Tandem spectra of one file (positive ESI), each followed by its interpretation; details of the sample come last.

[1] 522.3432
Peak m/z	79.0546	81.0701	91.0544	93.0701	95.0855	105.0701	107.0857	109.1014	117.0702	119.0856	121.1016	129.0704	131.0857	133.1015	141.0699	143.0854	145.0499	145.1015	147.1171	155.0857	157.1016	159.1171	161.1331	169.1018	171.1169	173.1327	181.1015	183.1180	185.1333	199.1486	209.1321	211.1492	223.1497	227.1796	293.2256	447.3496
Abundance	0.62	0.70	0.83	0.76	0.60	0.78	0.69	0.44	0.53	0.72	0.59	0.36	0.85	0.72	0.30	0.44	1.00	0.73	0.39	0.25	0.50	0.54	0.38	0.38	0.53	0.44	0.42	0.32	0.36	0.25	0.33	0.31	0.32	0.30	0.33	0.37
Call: Fragments with one fitting formula: 173.1327 C13H17+, 171.1169 C13H15+, 169.1018 C13H13+, 161.1331 C12H17+, 159.1171 C12H15+, 155.0857 C12H11+, 147.1171 C11H15+, 143.0854 C11H11+, 141.0699 C11H9+, 133.1015 C10H13+, 131.0857 C10H11+, 129.0704 C10H9+, 121.1016 C9H13+, 119.0856 C9H11+, 117.0702 C9H9+, 109.1014 C8H13+, 107.0857 C8H11+, 105.0701 C8H9+, 95.0855 C7H11+, 93.0701 C7H9+, 91.0544 C7H7+, 81.0701 C6H9+, 79.0546 C6H7+. Often a marker: 91.0544 (benzyl or tropylium); isomers are possible. Eluted at 661 s.

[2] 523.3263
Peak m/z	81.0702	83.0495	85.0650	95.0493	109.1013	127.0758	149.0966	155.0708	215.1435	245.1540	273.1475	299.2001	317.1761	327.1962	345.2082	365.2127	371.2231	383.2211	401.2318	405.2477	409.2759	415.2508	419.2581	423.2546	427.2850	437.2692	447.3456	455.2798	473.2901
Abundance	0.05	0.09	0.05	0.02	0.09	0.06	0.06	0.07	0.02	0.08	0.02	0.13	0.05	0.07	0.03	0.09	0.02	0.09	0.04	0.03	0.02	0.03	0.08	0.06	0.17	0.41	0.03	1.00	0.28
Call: Fragments with one fitting formula: 155.0708 C8H11O3+, 149.0966 C10H13O+, 127.0758 C7H11O2+, 109.1013 C8H13+, 83.0495 C5H7O+. Eluted at 666 s.

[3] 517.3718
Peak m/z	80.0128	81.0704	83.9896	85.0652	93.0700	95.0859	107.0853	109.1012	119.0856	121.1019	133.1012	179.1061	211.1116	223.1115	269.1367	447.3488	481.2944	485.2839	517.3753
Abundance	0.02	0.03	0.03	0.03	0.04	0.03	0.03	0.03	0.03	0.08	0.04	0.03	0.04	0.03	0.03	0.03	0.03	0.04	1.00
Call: Fragments with one fitting formula: 133.1012 C10H13+, 121.1019 C9H13+, 119.0856 C9H11+, 109.1012 C8H13+, 107.0853 C8H11+, 95.0859 C7H11+, 93.0700 C7H9+, 85.0652 C5H9O+, 81.0704 C6H9+, 80.0128 C4H2NO+. Eluted at 653 s.

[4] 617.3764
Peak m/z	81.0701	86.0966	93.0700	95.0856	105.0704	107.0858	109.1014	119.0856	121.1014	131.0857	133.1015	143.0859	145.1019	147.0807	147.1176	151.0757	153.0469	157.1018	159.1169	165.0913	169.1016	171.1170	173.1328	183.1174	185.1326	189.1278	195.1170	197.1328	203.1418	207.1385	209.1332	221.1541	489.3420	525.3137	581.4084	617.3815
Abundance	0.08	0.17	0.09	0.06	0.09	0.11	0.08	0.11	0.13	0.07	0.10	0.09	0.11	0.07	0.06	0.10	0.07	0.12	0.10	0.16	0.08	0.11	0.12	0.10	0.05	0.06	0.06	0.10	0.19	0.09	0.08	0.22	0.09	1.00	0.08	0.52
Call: Fragments with one fitting formula: 173.1328 C13H17+, 171.1170 C13H15+, 169.1016 C13H13+, 159.1169 C12H15+, 147.1176 C11H15+, 143.0859 C11H11+, 133.1015 C10H13+, 131.0857 C10H11+, 121.1014 C9H13+, 119.0856 C9H11+, 109.1014 C8H13+, 107.0858 C8H11+, 105.0704 C8H9+, 95.0856 C7H11+, 93.0700 C7H9+, 86.0966 C5H12N+, 81.0701 C6H9+. Often a marker: 86.0966 (leucine or isoleucine immonium); isomers are possible. Eluted at 657 s.

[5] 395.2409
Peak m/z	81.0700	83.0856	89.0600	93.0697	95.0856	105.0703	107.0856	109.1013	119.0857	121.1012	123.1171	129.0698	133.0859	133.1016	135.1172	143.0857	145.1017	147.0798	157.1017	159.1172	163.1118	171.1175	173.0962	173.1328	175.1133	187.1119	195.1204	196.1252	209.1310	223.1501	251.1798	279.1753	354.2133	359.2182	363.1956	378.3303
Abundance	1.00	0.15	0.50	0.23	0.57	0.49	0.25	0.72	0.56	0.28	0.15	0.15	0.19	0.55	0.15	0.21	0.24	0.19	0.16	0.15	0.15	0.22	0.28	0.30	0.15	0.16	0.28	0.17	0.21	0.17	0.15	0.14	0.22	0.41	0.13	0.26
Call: Fragments with one fitting formula: 173.1328 C13H17+, 171.1175 C13H15+, 163.1118 C11H15O+, 159.1172 C12H15+, 143.0857 C11H11+, 135.1172 C10H15+, 133.1016 C10H13+, 133.0859 C6H13O3+, 129.0698 C10H9+, 123.1171 C9H15+, 121.1012 C9H13+, 119.0857 C9H11+, 109.1013 C8H13+, 107.0856 C8H11+, 105.0703 C8H9+, 95.0856 C7H11+, 93.0697 C7H9+, 89.0600 C4H9O2+, 83.0856 C6H11+, 81.0700 C6H9+. Often a marker: 133.0859 (polyethylene glycol unit), 89.0600 (polyethylene glycol unit); isomers are possible. Eluted at 649 s.

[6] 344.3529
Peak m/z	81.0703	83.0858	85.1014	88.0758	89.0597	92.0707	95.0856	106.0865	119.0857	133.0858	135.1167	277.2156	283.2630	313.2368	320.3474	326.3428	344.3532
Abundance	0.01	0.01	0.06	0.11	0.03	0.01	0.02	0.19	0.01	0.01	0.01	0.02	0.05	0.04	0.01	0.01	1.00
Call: Fragments with one fitting formula: 135.1167 C10H15+, 119.0857 C9H11+, 106.0865 C4H12NO2+, 95.0856 C7H11+, 92.0707 C3H10NO2+, 89.0597 C4H9O2+, 88.0758 C4H10NO+, 85.1014 C6H13+, 81.0703 C6H9+. Often a marker: 89.0597 (polyethylene glycol unit); isomers are possible. Eluted at 652 s.

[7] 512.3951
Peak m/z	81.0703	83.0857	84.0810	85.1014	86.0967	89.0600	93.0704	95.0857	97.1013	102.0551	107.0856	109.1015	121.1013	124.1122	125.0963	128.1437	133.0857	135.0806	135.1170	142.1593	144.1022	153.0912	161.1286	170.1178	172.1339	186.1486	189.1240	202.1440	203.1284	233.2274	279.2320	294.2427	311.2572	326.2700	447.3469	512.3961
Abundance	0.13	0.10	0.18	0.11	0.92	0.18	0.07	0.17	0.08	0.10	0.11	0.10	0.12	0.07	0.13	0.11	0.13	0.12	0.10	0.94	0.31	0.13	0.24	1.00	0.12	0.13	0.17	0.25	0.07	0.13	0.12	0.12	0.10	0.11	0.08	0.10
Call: Fragments with one fitting formula: 172.1339 C9H18NO2+, 170.1178 C9H16NO2+, 161.1286 C7H17N2O2+, 144.1022 C7H14NO2+, 142.1593 C9H20N+, 135.1170 C10H15+, 135.0806 C9H11O+, 128.1437 C8H18N+, 125.0963 C8H13O+, 124.1122 C8H14N+, 121.1013 C9H13+, 109.1015 C8H13+, 107.0856 C8H11+, 102.0551 C4H8NO2+, 97.1013 C7H13+, 95.0857 C7H11+, 93.0704 C7H9+, 89.0600 C4H9O2+, 86.0967 C5H12N+, 85.1014 C6H13+, 84.0810 C5H10N+, 83.0857 C6H11+, 81.0703 C6H9+. Often a marker: 89.0600 (polyethylene glycol unit), 86.0967 (leucine or isoleucine immonium), 84.0810 (lysine or pipecolate immonium); isomers are possible. Eluted at 650 s.

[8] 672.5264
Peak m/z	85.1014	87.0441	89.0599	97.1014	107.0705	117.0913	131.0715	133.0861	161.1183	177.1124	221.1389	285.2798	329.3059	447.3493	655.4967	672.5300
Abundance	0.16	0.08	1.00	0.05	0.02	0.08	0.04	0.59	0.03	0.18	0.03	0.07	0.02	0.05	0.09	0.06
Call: Fragments with one fitting formula: 133.0861 C6H13O3+, 117.0913 C6H13O2+, 97.1014 C7H13+, 89.0599 C4H9O2+, 87.0441 C4H7O2+, 85.1014 C6H13+. Often a marker: 133.0861 (polyethylene glycol unit), 89.0599 (polyethylene glycol unit); isomers are possible. Eluted at 677 s.

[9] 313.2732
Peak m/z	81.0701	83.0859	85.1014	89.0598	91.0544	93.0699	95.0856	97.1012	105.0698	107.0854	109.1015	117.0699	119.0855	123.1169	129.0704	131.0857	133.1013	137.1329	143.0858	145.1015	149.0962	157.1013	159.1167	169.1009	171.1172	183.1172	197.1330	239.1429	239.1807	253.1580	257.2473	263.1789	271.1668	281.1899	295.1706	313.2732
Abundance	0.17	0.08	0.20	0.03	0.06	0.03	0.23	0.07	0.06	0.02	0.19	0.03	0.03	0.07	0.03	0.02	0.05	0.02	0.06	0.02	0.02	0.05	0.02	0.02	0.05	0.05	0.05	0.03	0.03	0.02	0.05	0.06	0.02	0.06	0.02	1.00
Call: Fragments with one fitting formula: 137.1329 C10H17+, 123.1169 C9H15+, 109.1015 C8H13+, 107.0854 C8H11+, 105.0698 C8H9+, 97.1012 C7H13+, 95.0856 C7H11+, 93.0699 C7H9+, 91.0544 C7H7+, 89.0598 C4H9O2+, 85.1014 C6H13+, 83.0859 C6H11+, 81.0701 C6H9+. Often a marker: 91.0544 (benzyl or tropylium); isomers are possible. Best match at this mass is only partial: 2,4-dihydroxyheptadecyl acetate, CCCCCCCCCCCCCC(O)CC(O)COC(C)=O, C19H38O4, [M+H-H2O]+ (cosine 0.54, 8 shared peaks). Eluted at 649 s.

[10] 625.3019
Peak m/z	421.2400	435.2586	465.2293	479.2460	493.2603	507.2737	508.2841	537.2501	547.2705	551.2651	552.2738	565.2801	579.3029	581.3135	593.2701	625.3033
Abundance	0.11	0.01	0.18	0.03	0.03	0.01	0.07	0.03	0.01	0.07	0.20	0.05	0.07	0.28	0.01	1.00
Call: Unassigned. Eluted at 667 s.

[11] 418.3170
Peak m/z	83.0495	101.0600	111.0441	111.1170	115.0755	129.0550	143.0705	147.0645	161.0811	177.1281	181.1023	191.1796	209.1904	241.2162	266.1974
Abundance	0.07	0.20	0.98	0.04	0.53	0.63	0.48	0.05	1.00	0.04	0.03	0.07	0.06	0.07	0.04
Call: Fragments with one fitting formula: 161.0811 C7H13O4+, 143.0705 C7H11O3+, 129.0550 C6H9O3+, 115.0755 C6H11O2+, 111.0441 C6H7O2+, 101.0600 C5H9O2+, 83.0495 C5H7O+. Eluted at 665 s.

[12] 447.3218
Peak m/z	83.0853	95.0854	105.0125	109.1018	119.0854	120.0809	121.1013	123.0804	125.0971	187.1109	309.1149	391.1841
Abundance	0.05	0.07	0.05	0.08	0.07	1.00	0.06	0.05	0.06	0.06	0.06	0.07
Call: Fragments with one fitting formula: 123.0804 C8H11O+, 121.1013 C9H13+, 120.0809 C8H10N+, 119.0854 C9H11+, 109.1018 C8H13+, 95.0854 C7H11+. Often a marker: 120.0809 (phenylalanine immonium); isomers are possible. Eluted at 660 s.

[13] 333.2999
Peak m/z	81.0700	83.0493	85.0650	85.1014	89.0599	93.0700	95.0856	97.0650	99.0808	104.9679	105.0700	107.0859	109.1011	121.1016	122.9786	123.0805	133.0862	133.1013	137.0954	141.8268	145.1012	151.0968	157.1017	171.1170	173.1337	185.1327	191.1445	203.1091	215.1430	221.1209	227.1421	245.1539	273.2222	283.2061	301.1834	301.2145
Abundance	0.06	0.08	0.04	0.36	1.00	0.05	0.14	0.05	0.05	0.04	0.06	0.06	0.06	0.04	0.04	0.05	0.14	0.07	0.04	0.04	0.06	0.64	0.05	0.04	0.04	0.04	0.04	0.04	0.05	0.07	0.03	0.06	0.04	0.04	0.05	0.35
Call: Fragments with one fitting formula: 151.0968 C6H15O4+, 133.1013 C10H13+, 133.0862 C6H13O3+, 109.1011 C8H13+, 107.0859 C8H11+, 105.0700 C8H9+, 99.0808 C6H11O+, 95.0856 C7H11+, 89.0599 C4H9O2+, 85.1014 C6H13+, 83.0493 C5H7O+, 81.0700 C6H9+. Often a marker: 89.0599 (polyethylene glycol unit); isomers are possible. Eluted at 657 s.

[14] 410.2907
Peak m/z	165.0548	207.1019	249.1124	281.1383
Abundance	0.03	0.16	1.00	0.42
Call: Not annotated. Eluted at 664 s.

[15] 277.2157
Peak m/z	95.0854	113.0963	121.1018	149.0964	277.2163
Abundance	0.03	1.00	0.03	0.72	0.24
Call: Fragments with one fitting formula: 149.0964 C10H13O+, 113.0963 C7H13O+. Eluted at 659 s.

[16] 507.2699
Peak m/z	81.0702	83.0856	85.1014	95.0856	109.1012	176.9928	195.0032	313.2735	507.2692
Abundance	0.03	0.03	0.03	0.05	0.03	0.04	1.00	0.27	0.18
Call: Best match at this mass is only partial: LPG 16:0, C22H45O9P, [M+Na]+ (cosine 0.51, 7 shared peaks). Eluted at 648 s.

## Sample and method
Source given for the study: environmental samples
MS platform: Q Exactive
Preparation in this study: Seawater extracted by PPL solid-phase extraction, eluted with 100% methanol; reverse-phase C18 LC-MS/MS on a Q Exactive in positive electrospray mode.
Sample metadata: latitude and longitude as deposited: 34.85 N, 121.42 W; extract: PPL solid-phase extraction, methanol elution; method: C18 reverse phase, positive ESI, Q Exactive; material: seawater dissolved organic matter
Data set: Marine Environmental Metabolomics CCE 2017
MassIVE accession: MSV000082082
